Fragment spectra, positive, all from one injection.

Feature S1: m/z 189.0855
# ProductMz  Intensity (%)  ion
100.0764  10  C5H10NO+ (loss of C2H3NO3)
102.0525  7
104.1034  6
109.0777  6
117.9479  6
121.0604  6  C3H9N2O3+ (loss of C4H4O)
128.0698  13  C6H10NO2+ (loss of CH3NO2)
130.0024  7
130.0480  100  C5H8NO3+ (loss of C2H5NO)
131.0204  10
131.0511  7
142.0551  6
142.0848  36
143.0676  6
143.0856  8
144.0838  11
144.1062  32
145.0625  6
145.1139  14
148.1016  8
165.0172  8
176.0296  7
Assignment: Ion C7H13N2O4+, likely [M+H]+ of C7H12N2O4; structure open. Elutes at 20 s.
Possible structures for C7H12N2O4 [M+H]+ (probability): Aceglutamide, CC(=O)NC(CCC(N)=O)C(=O)O: 26%; 2-(1-aminoethenylamino)pentanedioic acid, C=C(N)NC(CCC(=O)O)C(=O)O: 13%; 2-(methyliminomethylamino)pentanedioic acid, CN=CNC(CCC(=O)O)C(=O)O: 4%; none of these: 57%

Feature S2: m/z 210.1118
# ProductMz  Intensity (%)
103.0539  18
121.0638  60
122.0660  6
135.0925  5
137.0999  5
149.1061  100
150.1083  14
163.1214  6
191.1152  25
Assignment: Ion formula probably C11H16NO3+. Elutes at 32 s.

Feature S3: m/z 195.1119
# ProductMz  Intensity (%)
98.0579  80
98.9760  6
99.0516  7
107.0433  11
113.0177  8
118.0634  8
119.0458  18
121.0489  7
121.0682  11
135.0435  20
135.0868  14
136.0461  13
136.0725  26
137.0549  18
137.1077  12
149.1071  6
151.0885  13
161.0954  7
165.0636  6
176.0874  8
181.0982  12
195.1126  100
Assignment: Ion formula probably C10H15N2O2+. Elutes at 44 s.

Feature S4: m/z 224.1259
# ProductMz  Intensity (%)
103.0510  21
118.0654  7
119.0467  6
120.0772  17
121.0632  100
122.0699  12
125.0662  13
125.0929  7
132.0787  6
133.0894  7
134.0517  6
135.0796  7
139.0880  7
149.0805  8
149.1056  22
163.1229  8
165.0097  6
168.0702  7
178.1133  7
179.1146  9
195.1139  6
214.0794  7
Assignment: Candidate ion formulas, none certain: C12H18NO3+ (33% of fragment height). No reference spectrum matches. Elutes at 46 s.

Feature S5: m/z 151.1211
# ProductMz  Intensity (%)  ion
108.0823  4
109.0758  18  C6H9N2+ (loss of C3H6)
110.0657  13
110.0818  9
124.0152  4
132.0844  4
135.0928  13
136.0973  20
137.0211  4
151.1208  100  C9H15N2+ (precursor)
Assignment: Ion C9H15N2+, likely [M+H]+ of C9H14N2; structure open. Elutes at 51 s.
Possible structures for C9H14N2 [M+H]+ (probability): Diethylmethyl pyrazine, CCc1ncc(C)nc1CC: 47%; none of these: 53%

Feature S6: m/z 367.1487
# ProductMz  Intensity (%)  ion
121.0638  12  C8H9O+
130.0642  20  C9H8N+
132.0801  12  C9H10N+
144.0802  18  C10H10N+
146.0580  47  C9H8NO+
147.0663  9
156.0802  26  C11H10N+
168.0806  16  C12H10N+
172.0644  12
183.0866  15  C6H15O6+
184.0708  8
188.0697  100  C11H10NO2+
189.0743  12
198.0942  8  C6H16NO6+
202.0758  9
218.0655  11  C8H12NO6+
229.0989  37
230.0795  10  C13H12NO3+
235.0841  9  C15H11N2O+
258.1173  19
303.1302  11  C16H19N2O4+ (loss of CH2O2 + H2O)
332.1068  23
Assignment: Tentatively 1-beta-D-Glucopyranosyl-L-tryptophan, NC(Cc1cn(C2OC(CO)C(O)C(O)C2O)c2ccccc12)C(=O)O (C17H22N2O7, [M+H]+). Elutes at 53 s.
Possible structures for C17H22N2O7 [M+H]+ (probability): 1-beta-D-Glucopyranosyl-L-tryptophan, NC(Cc1cn(C2OC(CO)C(O)C(O)C2O)c2ccccc12)C(=O)O: 70%; Tryptophan 2-C-mannoside, NC(Cc1c(C2OC(CO)C(O)C(O)C2O)[nH]c2ccccc12)C(=O)O: 9%; none of these: 21%

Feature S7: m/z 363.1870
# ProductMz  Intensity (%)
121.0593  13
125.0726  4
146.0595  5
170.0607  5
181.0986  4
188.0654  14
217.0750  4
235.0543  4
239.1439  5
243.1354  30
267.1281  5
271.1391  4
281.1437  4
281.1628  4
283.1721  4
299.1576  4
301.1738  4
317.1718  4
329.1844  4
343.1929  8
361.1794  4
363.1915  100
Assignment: Formula: undetermined. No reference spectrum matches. Elutes at 56 s.

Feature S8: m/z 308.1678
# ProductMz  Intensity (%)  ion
102.0550  17  C4H8NO2+
112.0374  24  C5H6NO2+
121.0654  11  C8H9O+
127.0392  10  C6H7O3+
128.0970  12
140.1052  10  C8H14NO+
146.1163  17  C7H16NO2+
155.0800  11
161.0699  15
165.1061  13
168.0886  16
187.1019  12
194.1130  10
212.1255  53  C11H18NO3+ (loss of C2H8O4)
213.1317  16
224.1266  22  C12H18NO3+ (loss of CH8O4)
230.1378  100  C11H20NO4+ (loss of C2H6O3)
231.1407  12
272.1483  96  C13H22NO5+ (loss of 2 H2O)
273.1442  10
290.1581  29  C13H24NO6+ (loss of H2O)
291.1577  12
Assignment: Ion C13H26NO7+, likely [M+H]+ of C13H25NO7; structure open. Elutes at 57 s.

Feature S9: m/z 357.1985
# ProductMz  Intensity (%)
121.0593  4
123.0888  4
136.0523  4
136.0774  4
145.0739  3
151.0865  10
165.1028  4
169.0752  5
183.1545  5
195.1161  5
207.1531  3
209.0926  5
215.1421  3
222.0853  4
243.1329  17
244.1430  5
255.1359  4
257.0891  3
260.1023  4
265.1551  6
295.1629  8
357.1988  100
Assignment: Formula: undetermined. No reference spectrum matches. Elutes at 62 s.

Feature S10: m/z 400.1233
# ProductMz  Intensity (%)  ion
133.0536  5
160.0442  7
161.0438  27  C6H9O5+
162.0555  7
176.0703  62  C10H10NO2+
177.0788  6
178.0467  100
179.0548  12  C6H11O6+
180.0503  6
192.0658  5  C10H10NO3+
220.0542  22
221.0544  6
223.1507  4
237.9932  4
339.2072  5
382.0901  7
Assignment: Ion formula probably C17H22NO10+. Elutes at 85 s.

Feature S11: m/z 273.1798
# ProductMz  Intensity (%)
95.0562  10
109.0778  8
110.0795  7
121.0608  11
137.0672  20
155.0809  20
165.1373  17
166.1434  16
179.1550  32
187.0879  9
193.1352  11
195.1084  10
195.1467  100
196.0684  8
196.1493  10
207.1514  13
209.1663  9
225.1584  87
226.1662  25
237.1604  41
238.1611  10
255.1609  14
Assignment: Candidate ion formulas, none certain: C13H25N2O4+ (53% of fragment height). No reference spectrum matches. Elutes at 89 s.

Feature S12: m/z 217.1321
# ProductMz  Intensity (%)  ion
97.0736  37
103.0539  39  C8H7+
120.0806  8  C8H10N+ (loss of C5H7NO)
121.0325  7
121.0626  100  C8H9O+ (loss of C5H8N2)
122.0650  9
144.0490  7
146.0994  4
153.0726  4
168.0737  7
170.0997  5
201.0834  5
215.1059  7
217.1292  15
Assignment: Ion formula probably C13H17N2O+. This spectrum alone may not be enough to confirm it. Elutes at 145 s.

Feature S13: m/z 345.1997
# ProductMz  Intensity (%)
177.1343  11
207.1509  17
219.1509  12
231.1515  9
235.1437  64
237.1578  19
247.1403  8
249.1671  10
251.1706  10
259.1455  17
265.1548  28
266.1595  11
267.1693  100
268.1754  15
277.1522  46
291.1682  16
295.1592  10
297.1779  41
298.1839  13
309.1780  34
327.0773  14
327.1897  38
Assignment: Precursor loses H2O to 327.1897, 2 H2O to 309.1780, 3 H2O to 291.1682. Candidate ion formulas, none certain: C16H29N2O6+ (81% of fragment height). The first would be C16H28N2O6 as [M+H]+. Under C16H29N2O6+: fragment formulas: 327.1897 C16H27N2O5+, 309.1780 C16H25N2O4+, 297.1779 C15H25N2O4+, 291.1682 C16H23N2O3+, 277.1522 C15H21N2O3+, 267.1693 C14H23N2O3+, 265.1548 C14H21N2O3+, 249.1671 C12H25O5+, 237.1578 C13H21N2O2+, 235.1437 C13H19N2O2+. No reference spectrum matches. Elutes at 153 s.

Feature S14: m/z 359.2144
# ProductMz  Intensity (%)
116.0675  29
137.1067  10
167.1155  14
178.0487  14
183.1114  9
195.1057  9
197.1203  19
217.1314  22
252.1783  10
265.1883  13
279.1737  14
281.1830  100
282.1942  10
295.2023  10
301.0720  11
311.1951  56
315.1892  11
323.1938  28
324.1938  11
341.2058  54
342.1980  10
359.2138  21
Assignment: Precursor loses 2 H2O to 323.1938. By mass alone: 137.1067 C8H13N2+. Candidate ion formulas, none certain: C17H31N2O6+ (79% of fragment height). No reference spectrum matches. Elutes at 158 s.

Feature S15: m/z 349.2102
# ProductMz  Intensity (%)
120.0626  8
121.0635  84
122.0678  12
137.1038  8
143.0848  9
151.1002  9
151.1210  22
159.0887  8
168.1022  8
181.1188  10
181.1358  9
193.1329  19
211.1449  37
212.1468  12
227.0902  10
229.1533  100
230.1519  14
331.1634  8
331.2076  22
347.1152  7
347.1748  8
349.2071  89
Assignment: By mass alone: 143.0848 C11H11+. Candidate ion formulas, none certain: C19H29N2O4+ (65% of fragment height). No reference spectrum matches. Elutes at 164 s.

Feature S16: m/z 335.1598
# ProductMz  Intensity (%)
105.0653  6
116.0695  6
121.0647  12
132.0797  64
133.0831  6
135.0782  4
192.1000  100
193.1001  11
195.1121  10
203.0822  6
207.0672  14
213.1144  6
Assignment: Precursor loses C8H13NO5 to 132.0797. By mass alone: 116.0695 C5H10NO2+. Candidate ion formulas, none certain: C17H23N2O5+ (87% of fragment height). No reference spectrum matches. Elutes at 166 s.

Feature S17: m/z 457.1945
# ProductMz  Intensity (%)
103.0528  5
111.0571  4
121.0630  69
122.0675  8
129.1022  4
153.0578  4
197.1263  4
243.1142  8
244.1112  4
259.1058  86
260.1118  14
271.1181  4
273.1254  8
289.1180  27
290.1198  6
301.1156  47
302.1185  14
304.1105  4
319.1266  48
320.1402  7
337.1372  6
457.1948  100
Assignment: Candidate ion formulas, none certain: C24H29N2O7+ (95% of fragment height). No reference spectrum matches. Elutes at 168 s.

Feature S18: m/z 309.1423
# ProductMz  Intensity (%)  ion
97.0287  10  C5H5O2+
105.0696  11  C8H9+
120.0801  100  C8H10N+
121.0637  29  C8H9O+
122.0680  12
137.0711  10  C7H9N2O+
142.0854  10  C7H12NO2+
149.0649  11
150.1182  10
180.1042  28
186.0868  15
217.0663  10
218.1037  12
221.1786  11
228.0883  10
232.0928  9
264.1208  9  C14H18NO4+ (loss of CH3NO)
265.1711  10
291.1403  12
291.1706  10
292.1541  10
292.1949  9
Assignment: Ion C15H21N2O5+, likely [M+H]+ of C15H20N2O5; structure open. This scan alone may not settle the call. Elutes at 170 s.
Possible structures for C15H20N2O5 [M+H]+ (probability): COC(=O)C(Cc1ccccc1)NC(=O)CCC(N)C(=O)O (in silico): 9%; COC(=O)C(Cc1ccccc1)NC(=O)C(N)CCC(=O)O: 4%; COC(=O)CC(N)C(=O)NC(Cc1ccccc1)C(=O)OC: 4%; none of these: 83%

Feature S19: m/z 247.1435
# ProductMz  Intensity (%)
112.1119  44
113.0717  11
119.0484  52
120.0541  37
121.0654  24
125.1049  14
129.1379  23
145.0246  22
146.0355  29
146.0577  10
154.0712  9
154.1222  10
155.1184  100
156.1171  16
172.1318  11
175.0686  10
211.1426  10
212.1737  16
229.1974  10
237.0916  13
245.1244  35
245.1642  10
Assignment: Candidate ion formulas, none certain: C14H19N2O2+ (69% of fragment height). Under C14H19N2O2+: main product ions: 155.1184 C8H15N2O+, 154.1222 C9H16NO+, 146.0577 C9H8NO+, 125.1049 C7H13N2+, 121.0654 C8H9O+, 119.0484 C8H7O+, 113.0717 C5H9N2O+, 112.1119 C7H14N+. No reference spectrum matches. Elutes at 172 s.

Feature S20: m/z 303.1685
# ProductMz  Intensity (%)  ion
103.0569  7
121.0416  8
121.0629  45  C8H9O+
122.0616  6
132.0791  5  C9H10N+
164.0862  4
170.0871  5
183.1112  100  C9H15N2O2+
184.1101  9  C13H14N+
201.0999  5  C12H13N2O+
203.1181  6  C12H15N2O+
210.0839  7
237.1302  4
301.1430  7
303.1714  39  C17H23N2O3+ (precursor)
Assignment: Ion formula probably C17H23N2O3+. Elutes at 173 s.

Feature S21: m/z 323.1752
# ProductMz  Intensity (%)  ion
103.0314  5
103.0486  9  C3H7N2O2+
121.0642  86  C8H9O+
122.0648  15
136.0757  6  C8H10NO+
144.0743  8
146.0585  7  C9H8NO+
172.0702  6
175.1040  5
191.0777  6
201.0308  5
201.0674  9
201.0988  39
202.0869  5  C12H12NO2+
203.1177  100  C12H15N2O+
204.0860  7
204.1224  14
209.1027  5
223.1240  5
263.1262  6
321.1561  17
323.1767  52  C20H23N2O2+ (precursor)
Assignment: Ion formula probably C20H23N2O2+. Elutes at 179 s.
Possible structures for C20H22N2O2 [M+H]+ (probability): Cc1cc(C)n(-c2ccc(OCc3c(C)cccc3O)c(C)c2)n1: 5%; CCCCC#Cc1cncc(C(=O)NCCc2ccc(O)cc2)c1 (in silico): 5%; none of these: 90%

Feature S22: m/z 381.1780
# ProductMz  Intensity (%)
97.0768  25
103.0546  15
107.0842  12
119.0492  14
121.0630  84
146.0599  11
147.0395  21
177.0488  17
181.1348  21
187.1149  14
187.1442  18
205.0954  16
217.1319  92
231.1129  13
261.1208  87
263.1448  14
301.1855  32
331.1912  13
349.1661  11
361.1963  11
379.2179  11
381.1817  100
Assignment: By mass alone: 97.0768 C5H9N2+. Formula: undetermined. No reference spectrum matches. Elutes at 180 s.

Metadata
Source given for the study: animalia
Mass spectrometer: maXis
Preparation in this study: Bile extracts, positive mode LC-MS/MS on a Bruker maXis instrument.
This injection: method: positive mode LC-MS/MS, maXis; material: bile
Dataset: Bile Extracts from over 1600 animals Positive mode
